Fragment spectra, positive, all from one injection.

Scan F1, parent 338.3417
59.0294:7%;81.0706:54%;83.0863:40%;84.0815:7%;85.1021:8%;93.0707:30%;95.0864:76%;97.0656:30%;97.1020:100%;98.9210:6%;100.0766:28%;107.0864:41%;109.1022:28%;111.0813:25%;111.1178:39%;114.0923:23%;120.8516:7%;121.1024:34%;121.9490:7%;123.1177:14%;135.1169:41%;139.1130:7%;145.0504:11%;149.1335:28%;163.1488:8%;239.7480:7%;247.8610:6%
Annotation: Likely formula C22H43NO ([M+H]+, ion C22H44NO+). Class: Fatty Acyls. Confidence 0.93. tR 629 s.
Peak assignments: m/z 163.1488 C12H19+ | m/z 149.1335 C11H17+ | m/z 139.1130 C9H15O+ | m/z 135.1169 C10H15+ | m/z 123.1177 C9H15+ | m/z 121.1024 C9H13+ | m/z 114.0923 C6H12NO+ | m/z 111.1178 C8H15+ | m/z 111.0813 C7H11O+ | m/z 109.1022 C8H13+ | m/z 107.0864 C8H11+ | m/z 100.0766 C5H10NO+ | m/z 97.1020 C7H13+ | m/z 97.0656 C6H9O+ | m/z 95.0864 C7H11+ | m/z 93.0707 C7H9+ | m/z 85.1021 C6H13+ | m/z 84.0815 C5H10N+ | m/z 83.0863 C6H11+ | m/z 81.0706 C6H9+

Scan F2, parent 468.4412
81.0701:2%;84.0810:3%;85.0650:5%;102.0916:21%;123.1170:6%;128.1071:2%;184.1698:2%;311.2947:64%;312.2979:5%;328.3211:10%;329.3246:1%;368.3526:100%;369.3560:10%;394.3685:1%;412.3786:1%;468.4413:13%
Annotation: Likely CCCCCCCCCCCCCCCCCC(=O)OCCN1C(C)(C)CC(O)CC1(C)C or a close isomer (C29H57NO3, [M+H]+). Confidence 0.70. tR 630 s.
Peak assignments: m/z 468.4413 precursor | m/z 368.3526 C23H46NO2+ | m/z 328.3211 C20H42NO2+ | m/z 311.2947 C20H39O2+ | m/z 123.1170 C9H15+ | m/z 102.0916 C5H12NO+ | m/z 85.0650 C5H9O+
Structure candidates for C29H57NO3 [M+H]+, most likely first: CCCCCCCCCCCCCCCCCC(=O)OCCN1C(C)(C)CC(O)CC1(C)C (0.70) | other (0.30)

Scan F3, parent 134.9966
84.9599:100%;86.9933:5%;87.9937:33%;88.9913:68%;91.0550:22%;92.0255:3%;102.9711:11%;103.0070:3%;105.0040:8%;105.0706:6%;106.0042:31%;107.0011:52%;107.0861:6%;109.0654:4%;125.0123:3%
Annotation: Likely calcium adduct ion: CaC2H7O4+. Confidence 0.92. tR 630 s.

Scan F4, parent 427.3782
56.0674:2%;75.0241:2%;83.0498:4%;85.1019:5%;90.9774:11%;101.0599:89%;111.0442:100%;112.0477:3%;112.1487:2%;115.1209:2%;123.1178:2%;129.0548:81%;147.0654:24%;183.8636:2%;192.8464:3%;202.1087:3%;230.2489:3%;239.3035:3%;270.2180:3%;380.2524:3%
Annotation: Likely formula C26H50O4 ([M+H]+, ion C26H51O4+). Confidence 0.98. tR 631 s.
Peak assignments: m/z 147.0654 C6H11O4+ | m/z 129.0548 C6H9O3+ | m/z 111.0442 C6H7O2+ | m/z 101.0599 C5H9O2+ | m/z 85.1019 C6H13+ | m/z 83.0498 C5H7O+
Structure candidates for C26H50O4 [M+H]+, most likely first: bis(8-methylnonyl) hexanedioate, CC(C)CCCCCCCOC(=O)CCCCC(=O)OCCCCCCCC(C)C (0.21) | didecyl hexanedioate, CCCCCCCCCCOC(=O)CCCCC(=O)OCCCCCCCCCC (0.08) | bis(5-methyl-2-propan-2-ylhexyl) hexanedioate, CC(C)CCC(COC(=O)CCCCC(=O)OCC(CCC(C)C)C(C)C)C(C)C (0.03) | other (0.68)

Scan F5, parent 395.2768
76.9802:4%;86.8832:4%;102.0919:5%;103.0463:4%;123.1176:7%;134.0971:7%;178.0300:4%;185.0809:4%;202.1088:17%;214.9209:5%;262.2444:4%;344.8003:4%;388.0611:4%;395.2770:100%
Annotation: Fragments with one fitting formula: 134.0971 C9H12N+, 123.1176 C9H15+, 102.0919 C5H12NO+. No confident formula. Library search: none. tR 632 s.

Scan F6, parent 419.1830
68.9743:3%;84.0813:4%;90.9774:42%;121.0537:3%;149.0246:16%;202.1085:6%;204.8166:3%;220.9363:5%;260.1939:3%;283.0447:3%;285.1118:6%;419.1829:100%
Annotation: Best ion formula, uncertain: C24H28NaO5+. Another ion of the same compound would help confirm this. tR 632 s.

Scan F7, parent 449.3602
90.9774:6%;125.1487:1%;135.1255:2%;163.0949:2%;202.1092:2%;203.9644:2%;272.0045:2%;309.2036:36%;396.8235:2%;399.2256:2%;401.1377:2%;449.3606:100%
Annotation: Likely formula C26H50O4 ([M+Na]+, ion C26H50NaO4+). A better scan would help confirm this. Confidence 0.90. tR 633 s.
Peak assignments: m/z 449.3606 precursor | m/z 309.2036 C16H30NaO4+
Structure candidates for C26H50O4 [M+Na]+, most likely first: bis(8-methylnonyl) hexanedioate, CC(C)CCCCCCCOC(=O)CCCCC(=O)OCCCCCCCC(C)C (0.08) | didecyl hexanedioate, CCCCCCCCCCOC(=O)CCCCC(=O)OCCCCCCCCCC (0.04) | bis(2-propylheptyl) hexanedioate, CCCCCC(CCC)COC(=O)CCCCC(=O)OCC(CCC)CCCCC (0.03) | other (0.85)

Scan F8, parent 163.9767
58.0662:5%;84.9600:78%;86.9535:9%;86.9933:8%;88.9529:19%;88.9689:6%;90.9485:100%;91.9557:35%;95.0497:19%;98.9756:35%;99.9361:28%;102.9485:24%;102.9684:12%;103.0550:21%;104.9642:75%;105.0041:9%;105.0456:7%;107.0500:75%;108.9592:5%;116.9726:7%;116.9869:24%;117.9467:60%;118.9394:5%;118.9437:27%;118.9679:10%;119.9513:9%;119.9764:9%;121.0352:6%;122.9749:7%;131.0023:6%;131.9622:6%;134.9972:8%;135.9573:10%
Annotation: Likely inorganic or metal-containing ion. Confidence 0.80. tR 634 s.

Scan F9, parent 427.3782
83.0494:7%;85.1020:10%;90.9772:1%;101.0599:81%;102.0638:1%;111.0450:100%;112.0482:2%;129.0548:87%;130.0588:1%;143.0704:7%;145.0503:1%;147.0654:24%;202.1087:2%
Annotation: Likely formula C26H50O4 ([M+H]+, ion C26H51O4+). Class: Fatty Acyls. Confidence 0.99. tR 635 s.
Peak assignments: m/z 147.0654 C6H11O4+ | m/z 143.0704 C7H11O3+ | m/z 129.0548 C6H9O3+ | m/z 111.0450 C6H7O2+ | m/z 101.0599 C5H9O2+ | m/z 85.1020 C6H13+ | m/z 83.0494 C5H7O+
Structure candidates for C26H50O4 [M+H]+, most likely first: bis(8-methylnonyl) hexanedioate, CC(C)CCCCCCCOC(=O)CCCCC(=O)OCCCCCCCC(C)C (0.21) | didecyl hexanedioate, CCCCCCCCCCOC(=O)CCCCC(=O)OCCCCCCCCCC (0.08) | bis(5-methyl-2-propan-2-ylhexyl) hexanedioate, CC(C)CCC(COC(=O)CCCCC(=O)OCC(CCC(C)C)C(C)C)C(C)C (0.03) | other (0.68)

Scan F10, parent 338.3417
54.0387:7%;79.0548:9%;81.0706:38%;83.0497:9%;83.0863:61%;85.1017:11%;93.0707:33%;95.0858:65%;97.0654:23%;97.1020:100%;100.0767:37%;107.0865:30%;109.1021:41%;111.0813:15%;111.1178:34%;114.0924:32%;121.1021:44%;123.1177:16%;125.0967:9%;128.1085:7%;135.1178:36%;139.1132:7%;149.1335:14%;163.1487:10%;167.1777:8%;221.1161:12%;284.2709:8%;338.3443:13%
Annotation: Likely formula C22H43NO ([M+H]+, ion C22H44NO+). Class: Fatty Acyls. Confidence 0.94. tR 635 s.
Peak assignments: m/z 338.3443 precursor | m/z 163.1487 C12H19+ | m/z 149.1335 C11H17+ | m/z 135.1178 C10H15+ | m/z 125.0967 C8H13O+ | m/z 123.1177 C9H15+ | m/z 121.1021 C9H13+ | m/z 114.0924 C6H12NO+ | m/z 111.1178 C8H15+ | m/z 111.0813 C7H11O+ | m/z 109.1021 C8H13+ | m/z 107.0865 C8H11+ | m/z 100.0767 C5H10NO+ | m/z 97.1020 C7H13+ | m/z 97.0654 C6H9O+ | m/z 95.0858 C7H11+ | m/z 93.0707 C7H9+ | m/z 85.1017 C6H13+ | m/z 83.0863 C6H11+ | m/z 83.0497 C5H7O+ | m/z 81.0706 C6H9+ | m/z 79.0548 C6H7+

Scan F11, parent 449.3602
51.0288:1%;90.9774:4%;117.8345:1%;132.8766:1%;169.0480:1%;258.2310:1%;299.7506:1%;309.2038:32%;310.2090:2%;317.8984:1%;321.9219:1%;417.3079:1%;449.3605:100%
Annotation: Likely formula C26H50O4 ([M+Na]+, ion C26H50NaO4+). A better scan would help confirm this. Confidence 0.90. tR 636 s.
Peak assignments: m/z 449.3605 precursor | m/z 309.2038 C16H30NaO4+ | m/z 169.0480 C6H10NaO4+
Structure candidates for C26H50O4 [M+Na]+, most likely first: bis(8-methylnonyl) hexanedioate, CC(C)CCCCCCCOC(=O)CCCCC(=O)OCCCCCCCC(C)C (0.08) | didecyl hexanedioate, CCCCCCCCCCOC(=O)CCCCC(=O)OCCCCCCCCCC (0.04) | bis(2-propylheptyl) hexanedioate, CCCCCC(CCC)COC(=O)CCCCC(=O)OCC(CCC)CCCCC (0.03) | other (0.85)

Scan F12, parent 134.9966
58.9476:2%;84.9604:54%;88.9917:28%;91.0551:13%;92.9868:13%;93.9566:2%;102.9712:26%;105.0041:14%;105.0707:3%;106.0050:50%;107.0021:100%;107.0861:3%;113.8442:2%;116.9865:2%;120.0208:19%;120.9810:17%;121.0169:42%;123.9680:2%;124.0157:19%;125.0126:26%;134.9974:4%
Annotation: Likely calcium adduct ion: CaC2H7O4+. Confidence 0.91. tR 637 s.

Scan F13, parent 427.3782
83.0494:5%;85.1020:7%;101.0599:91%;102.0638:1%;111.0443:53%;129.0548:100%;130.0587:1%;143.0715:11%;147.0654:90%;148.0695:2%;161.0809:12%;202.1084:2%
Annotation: Likely formula C26H50O4 ([M+H]+, ion C26H51O4+). Confidence 0.99. tR 638 s.
Peak assignments: m/z 161.0809 C7H13O4+ | m/z 147.0654 C6H11O4+ | m/z 143.0715 C7H11O3+ | m/z 129.0548 C6H9O3+ | m/z 111.0443 C6H7O2+ | m/z 101.0599 C5H9O2+ | m/z 85.1020 C6H13+ | m/z 83.0494 C5H7O+
Structure candidates for C26H50O4 [M+H]+, most likely first: bis(8-methylnonyl) hexanedioate, CC(C)CCCCCCCOC(=O)CCCCC(=O)OCCCCCCCC(C)C (0.07) | didecyl hexanedioate, CCCCCCCCCCOC(=O)CCCCC(=O)OCCCCCCCCCC (0.03) | other (0.90)

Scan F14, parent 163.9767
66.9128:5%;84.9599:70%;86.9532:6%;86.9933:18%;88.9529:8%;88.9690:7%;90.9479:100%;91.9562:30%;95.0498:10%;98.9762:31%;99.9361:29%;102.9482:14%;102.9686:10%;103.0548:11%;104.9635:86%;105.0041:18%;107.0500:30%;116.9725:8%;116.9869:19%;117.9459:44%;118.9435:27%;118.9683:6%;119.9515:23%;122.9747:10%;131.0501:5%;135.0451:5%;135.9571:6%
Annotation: Likely inorganic or metal-containing ion. Confidence 0.80. tR 639 s.

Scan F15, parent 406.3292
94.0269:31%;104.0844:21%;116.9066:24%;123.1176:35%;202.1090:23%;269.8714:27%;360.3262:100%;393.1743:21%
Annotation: The ion is C23H45NNaO3+. A better scan would help confirm this. tR 639 s.

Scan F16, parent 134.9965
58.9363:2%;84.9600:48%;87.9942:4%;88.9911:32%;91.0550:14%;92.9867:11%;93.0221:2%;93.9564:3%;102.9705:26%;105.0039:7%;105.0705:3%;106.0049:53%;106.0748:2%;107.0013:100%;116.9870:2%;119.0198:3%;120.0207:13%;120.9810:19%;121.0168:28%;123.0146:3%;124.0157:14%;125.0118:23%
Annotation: Likely calcium adduct ion: CaC2H7O4+. Confidence 0.91. tR 641 s.

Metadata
Mass spectrometer: Thermo Fusion
Run type: standard
Material: metabolite standards
Title: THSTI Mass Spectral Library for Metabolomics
